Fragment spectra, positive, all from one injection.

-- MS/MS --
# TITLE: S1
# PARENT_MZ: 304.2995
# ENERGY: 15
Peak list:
212.2379 (999) [C14H30N+]
304.2970 (620) [precursor]
213.2386 (120)
262.1823 (109)
212.9532 (61)
290.1815 (39)
242.8318 (36)
250.9711 (36)
205.1387 (32)
267.0009 (32)
214.9404 (29)
262.1736 (27)
222.9357 (27)
129.1438 (25)
250.9765 (24)
259.8564 (23)
115.0513 (23)
200.9448 (21)
177.9686 (21)
297.7303 (21)
164.1102 (20)
230.1204 (20)
-> Tentatively Benzododecinium, CCCCCCCCCCCC[N+](C)(C)Cc1ccccc1 or a related isomer (C21H38N, [M]+). Class: Benzene and substituted derivatives. Estimated probability 0.56. It comes off at 21.9 min.
Chance of each structure for C21H38N [M]+: Benzododecinium, CCCCCCCCCCCC[N+](C)(C)Cc1ccccc1, p=35%; other, p=65%

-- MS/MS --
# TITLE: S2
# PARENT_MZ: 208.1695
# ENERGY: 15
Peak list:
192.1382 (999) [C12H18NO+]
208.1694 (960) [precursor]
178.1220 (498) [C11H16NO+]
193.1468 (494) [C12H19NO+•]
176.1056 (188)
177.1137 (145)
193.1406 (142)
162.0940 (93)
165.1162 (86)
194.1477 (82)
151.1001 (56)
176.1104 (50)
194.1522 (49)
177.1185 (43)
153.1384 (42)
163.1024 (39)
193.1701 (36)
126.8467 (31)
154.1067 (31)
179.1269 (28)
148.0761 (28)
149.0824 (27)
121.0770 (26)
163.0943 (25)
137.0095 (24)
179.1146 (24)
136.0744 (21)
-> Tentative composition C13H22NO+. This ion alone may not settle the call. Estimated probability 0.51. It comes off at 22.0 min.

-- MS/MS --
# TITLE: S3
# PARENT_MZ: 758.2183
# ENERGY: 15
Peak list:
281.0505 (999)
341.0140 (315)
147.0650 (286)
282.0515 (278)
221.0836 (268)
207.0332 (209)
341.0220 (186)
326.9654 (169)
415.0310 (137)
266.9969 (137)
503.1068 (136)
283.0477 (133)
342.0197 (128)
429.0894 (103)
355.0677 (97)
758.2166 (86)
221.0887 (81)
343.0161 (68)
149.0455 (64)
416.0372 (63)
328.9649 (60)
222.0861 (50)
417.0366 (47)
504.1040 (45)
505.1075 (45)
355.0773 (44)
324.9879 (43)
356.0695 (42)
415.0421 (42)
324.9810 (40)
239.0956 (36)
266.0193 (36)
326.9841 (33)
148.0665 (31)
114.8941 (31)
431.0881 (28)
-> Likely siloxane background ion. Estimated probability 0.95. It comes off at 20.9 min.

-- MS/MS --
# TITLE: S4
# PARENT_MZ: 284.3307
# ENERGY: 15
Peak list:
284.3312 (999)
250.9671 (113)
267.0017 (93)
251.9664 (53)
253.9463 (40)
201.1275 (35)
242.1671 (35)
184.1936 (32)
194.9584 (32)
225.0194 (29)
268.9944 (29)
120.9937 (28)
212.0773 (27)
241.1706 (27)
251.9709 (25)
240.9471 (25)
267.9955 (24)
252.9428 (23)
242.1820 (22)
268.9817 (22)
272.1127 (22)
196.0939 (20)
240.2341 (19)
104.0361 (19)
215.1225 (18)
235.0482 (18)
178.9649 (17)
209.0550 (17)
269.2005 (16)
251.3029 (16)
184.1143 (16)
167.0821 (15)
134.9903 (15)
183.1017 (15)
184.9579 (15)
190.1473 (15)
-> Tentative composition C19H42N+. This scan alone may not settle the call. It comes off at 21.7 min.

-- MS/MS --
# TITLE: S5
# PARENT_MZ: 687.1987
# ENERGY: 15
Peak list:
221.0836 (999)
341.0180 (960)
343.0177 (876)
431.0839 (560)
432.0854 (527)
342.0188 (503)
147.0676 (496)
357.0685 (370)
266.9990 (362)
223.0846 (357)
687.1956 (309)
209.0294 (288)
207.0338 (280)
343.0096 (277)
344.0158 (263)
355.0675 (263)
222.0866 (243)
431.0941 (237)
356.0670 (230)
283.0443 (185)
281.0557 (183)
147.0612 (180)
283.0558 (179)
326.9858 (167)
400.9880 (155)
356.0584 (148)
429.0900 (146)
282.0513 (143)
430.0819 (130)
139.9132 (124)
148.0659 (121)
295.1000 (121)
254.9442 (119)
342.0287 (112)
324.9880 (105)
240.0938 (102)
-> Likely siloxane background ion. Estimated probability 0.95. The spectrum may be mixed. It comes off at 21.3 min.

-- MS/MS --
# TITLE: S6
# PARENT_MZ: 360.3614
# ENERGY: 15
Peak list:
360.3615 (999) [precursor]
268.2990 (584) [C18H38N+]
269.3014 (72)
269.3068 (48)
347.3028 (39)
157.1038 (34)
119.0851 (29) [C9H11+]
270.3067 (27)
341.1568 (23)
264.1856 (22)
282.2675 (20)
114.8941 (19)
268.8874 (19)
325.2713 (19)
186.2206 (18)
243.9818 (18)
279.0967 (18)
118.0675 (17)
133.0806 (17)
184.2038 (17)
292.7136 (17)
235.1140 (16)
252.2319 (16)
323.1707 (16)
326.9700 (16)
328.9556 (15)
242.2842 (14)
248.1285 (14)
284.7428 (14)
144.9269 (13)
177.0849 (13)
251.0402 (13)
327.9774 (13)
-> Tentatively Cetalkonium, CCCCCCCCCCCCCCCC[N+](C)(C)Cc1ccccc1 or a related isomer (C25H46N, [M]+). Class: Benzene and substituted derivatives. Estimated probability 0.58. It comes off at 21.1 min.
Chance of each structure for C25H46N [M]+: Cetalkonium, CCCCCCCCCCCCCCCC[N+](C)(C)Cc1ccccc1, p=58%; other, p=42%

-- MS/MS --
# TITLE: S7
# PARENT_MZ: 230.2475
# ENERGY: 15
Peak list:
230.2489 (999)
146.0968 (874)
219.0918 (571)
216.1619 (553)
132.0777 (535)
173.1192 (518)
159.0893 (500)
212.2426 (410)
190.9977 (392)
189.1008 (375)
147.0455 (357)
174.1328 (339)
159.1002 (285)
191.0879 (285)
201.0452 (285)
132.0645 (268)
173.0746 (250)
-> Tentative composition C14H32NO+. This scan alone may not settle the call. Some main peaks are unassigned, so the spectrum may be mixed. It comes off at 20.8 min.

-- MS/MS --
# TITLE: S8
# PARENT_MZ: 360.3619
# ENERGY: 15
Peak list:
360.3616 (999) [precursor]
268.2986 (470) [C18H38N+]
269.3044 (136)
290.2633 (43)
119.0860 (41) [C9H11+]
228.2354 (36)
170.1934 (33)
272.1993 (31)
268.7123 (29)
243.1606 (28)
173.0746 (27)
342.0229 (25)
269.2904 (22)
290.1168 (22)
112.8973 (21)
260.1658 (21)
345.7727 (21)
184.1356 (19)
195.1087 (19)
104.0602 (18)
238.1286 (18)
241.2746 (17)
176.9299 (16)
326.9830 (16)
343.0206 (16)
268.1613 (16)
296.0547 (16)
117.0733 (15)
270.2412 (15)
113.0965 (14)
162.7993 (14)
324.7127 (14)
299.1045 (13)
192.7760 (13)
194.8205 (13)
271.0609 (13)
-> Tentatively Cetalkonium, CCCCCCCCCCCCCCCC[N+](C)(C)Cc1ccccc1 or a related isomer (C25H46N, [M]+). Class: Benzene and substituted derivatives. Estimated probability 0.58. It comes off at 20.8 min.
Chance of each structure for C25H46N [M]+: Cetalkonium, CCCCCCCCCCCCCCCC[N+](C)(C)Cc1ccccc1, p=58%; benzyl-diethyl-tetradecylazanium, CCCCCCCCCCCCCC[N+](CC)(CC)Cc1ccccc1, p=3%; other, p=39%

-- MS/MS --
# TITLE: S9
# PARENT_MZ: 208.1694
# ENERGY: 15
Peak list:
208.1698 (999) [precursor]
192.1387 (863) [C12H18NO+]
193.1449 (536)
178.1229 (346) [C11H16NO+]
176.1068 (217)
177.1160 (174)
162.0930 (106)
165.1138 (91)
136.0762 (82) [C8H10NO+]
148.0753 (61)
163.1006 (59)
154.1241 (56)
193.1684 (52)
194.1500 (45)
179.1291 (42)
194.1428 (35)
179.1231 (33)
151.0996 (33)
149.9822 (26)
188.0128 (25)
155.0003 (24)
138.0881 (20)
153.1391 (20)
177.1382 (18)
146.0840 (17)
-> Tentative composition C13H22NO+. This ion alone may not settle the call. Estimated probability 0.67. It comes off at 21.4 min.

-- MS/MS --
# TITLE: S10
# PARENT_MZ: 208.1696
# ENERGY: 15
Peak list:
208.1691 (999) [precursor]
192.1384 (839) [C12H18NO+]
178.1228 (473) [C11H16NO+]
193.1463 (395) [C12H19NO+•]
176.1069 (233)
162.0906 (134)
177.1120 (121)
148.0751 (52)
163.0987 (51)
151.0992 (50)
123.0659 (43)
176.1133 (39)
194.1496 (39)
149.0852 (30)
193.1700 (28)
179.1275 (27)
165.1168 (27)
150.0934 (26)
154.1246 (25)
192.2029 (24)
109.0523 (24)
124.1118 (24)
165.1402 (23)
122.0595 (21)
165.1110 (18)
194.1559 (18)
173.1702 (18)
194.1436 (18)
-> Tentative composition C13H22NO+. Estimated probability 0.57. It comes off at 21.1 min.
Chance of each structure for C13H21NO [M+H]+: CC(C)(C)c1ccc(O)c(C(C)(C)C)n1 (in silico), p=13%; other, p=87%

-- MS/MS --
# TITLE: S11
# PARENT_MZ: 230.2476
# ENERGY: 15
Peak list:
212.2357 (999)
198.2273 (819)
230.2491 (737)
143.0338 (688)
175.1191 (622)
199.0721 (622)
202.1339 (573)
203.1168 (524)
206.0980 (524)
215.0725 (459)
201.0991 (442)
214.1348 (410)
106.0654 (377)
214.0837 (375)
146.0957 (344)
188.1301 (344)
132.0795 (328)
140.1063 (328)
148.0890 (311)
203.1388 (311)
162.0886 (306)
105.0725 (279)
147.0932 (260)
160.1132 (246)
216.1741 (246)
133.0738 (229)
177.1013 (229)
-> Tentative composition C14H32NO+. Some main peaks are unassigned, so the spectrum may be mixed. It comes off at 21.3 min.

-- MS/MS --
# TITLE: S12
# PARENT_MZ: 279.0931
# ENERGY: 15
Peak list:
201.0464 (999) [C12H10OP+]
279.0932 (374) [precursor]
173.0511 (185)
202.0486 (164)
171.0346 (62)
129.0688 (43)
154.0781 (38)
262.1778 (36)
128.0603 (36)
183.0389 (32)
122.9991 (28)
183.0316 (28)
133.0171 (25)
204.0875 (24)
178.1266 (23)
218.1556 (23)
264.1255 (22)
265.0251 (22)
263.2118 (21)
191.0049 (21)
248.9932 (21)
-> Tentatively Triphenylphosphine oxide, O=P(c1ccccc1)(c1ccccc1)c1ccccc1 (C18H15OP, [M+H]+). Class: Benzene and substituted derivatives. This scan alone may not settle the call. Estimated probability 0.70. It comes off at 20.7 min.
Chance of each structure for C18H15OP [M+H]+: Triphenylphosphine oxide, O=P(c1ccccc1)(c1ccccc1)c1ccccc1, p=70%; other, p=30%

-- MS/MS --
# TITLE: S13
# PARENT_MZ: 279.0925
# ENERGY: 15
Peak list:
201.0464 (999) [C12H10OP+]
279.0925 (457) [precursor]
202.0495 (131)
173.0492 (119)
171.0359 (91)
248.9853 (85)
129.0707 (72)
183.0394 (65)
173.0551 (54)
128.0621 (46)
122.9992 (41) [C6H4OP+]
153.0673 (35)
262.1805 (28)
265.0164 (27)
174.0545 (26)
266.0153 (24)
170.0290 (22)
-> Tentatively Triphenylphosphine oxide, O=P(c1ccccc1)(c1ccccc1)c1ccccc1 (C18H15OP, [M+H]+). Class: Benzene and substituted derivatives. This scan alone may not settle the call. Estimated probability 0.58. It comes off at 21.2 min.
Chance of each structure for C18H15OP [M+H]+: Triphenylphosphine oxide, O=P(c1ccccc1)(c1ccccc1)c1ccccc1, p=58%; other, p=42%

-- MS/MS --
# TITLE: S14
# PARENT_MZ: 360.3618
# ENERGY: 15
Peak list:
360.3631 (999) [precursor]
268.3002 (945) [C18H38N+]
134.0956 (55) [C9H12N+]
269.3044 (39)
326.9825 (36)
119.0873 (31)
112.8953 (29)
146.0910 (29)
140.0808 (23)
218.1940 (22)
313.2647 (22)
333.1776 (22)
239.2250 (21)
152.1453 (20)
242.2905 (20)
240.2876 (20)
304.1588 (20)
119.0834 (19)
-> Tentatively Cetalkonium, CCCCCCCCCCCCCCCC[N+](C)(C)Cc1ccccc1 or a related isomer (C25H46N, [M]+). Class: Benzene and substituted derivatives. Estimated probability 0.58. It comes off at 21.9 min.
Chance of each structure for C25H46N [M]+: Cetalkonium, CCCCCCCCCCCCCCCC[N+](C)(C)Cc1ccccc1, p=58%; benzyl-diethyl-tetradecylazanium, CCCCCCCCCCCCCC[N+](CC)(CC)Cc1ccccc1, p=5%; other, p=37%

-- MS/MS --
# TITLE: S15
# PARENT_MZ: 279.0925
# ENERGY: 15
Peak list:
201.0464 (999) [C12H10OP+]
279.0920 (368) [precursor]
173.0511 (123)
202.0515 (85)
128.0619 (84)
183.0361 (60)
133.0226 (53)
248.9876 (47)
152.0623 (40)
129.0673 (37)
171.0370 (34)
123.0013 (33)
265.0215 (31)
129.0721 (30)
257.1606 (29)
202.0458 (28)
203.0525 (24)
199.0295 (23)
172.0424 (23)
155.8078 (22)
126.1274 (20)
-> Tentatively Triphenylphosphine oxide, O=P(c1ccccc1)(c1ccccc1)c1ccccc1 (C18H15OP, [M+H]+). This scan alone may not settle the call. Estimated probability 0.69. It comes off at 21.5 min.
Chance of each structure for C18H15OP [M+H]+: Triphenylphosphine oxide, O=P(c1ccccc1)(c1ccccc1)c1ccccc1, p=69%; other, p=31%

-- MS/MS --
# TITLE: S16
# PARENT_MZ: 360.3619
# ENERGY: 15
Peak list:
268.2986 (999) [C18H38N+]
360.3612 (969) [precursor]
347.3734 (293)
269.3043 (276)
240.2674 (61) [C16H34N+]
274.9505 (57)
111.0913 (47)
112.8956 (44)
155.1201 (38)
113.8831 (37)
179.8064 (36)
346.1604 (34)
104.0597 (30)
190.1568 (28)
268.8001 (26)
327.9690 (26)
117.0698 (25)
270.3160 (25)
266.8138 (24)
158.9349 (23)
162.1318 (22)
176.1426 (22)
225.1236 (22)
235.2263 (22)
330.2018 (22)
177.8409 (21)
325.3648 (21)
184.1654 (20)
-> Tentatively Cetalkonium, CCCCCCCCCCCCCCCC[N+](C)(C)Cc1ccccc1 or a related isomer (C25H46N, [M]+). Class: Benzene and substituted derivatives. Estimated probability 0.58. It comes off at 21.3 min.
Chance of each structure for C25H46N [M]+: Cetalkonium, CCCCCCCCCCCCCCCC[N+](C)(C)Cc1ccccc1, p=58%; benzyl-diethyl-tetradecylazanium, CCCCCCCCCCCCCC[N+](CC)(CC)Cc1ccccc1, p=4%; other, p=38%

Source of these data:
Acquired on: Waters SYNAPT G2-S
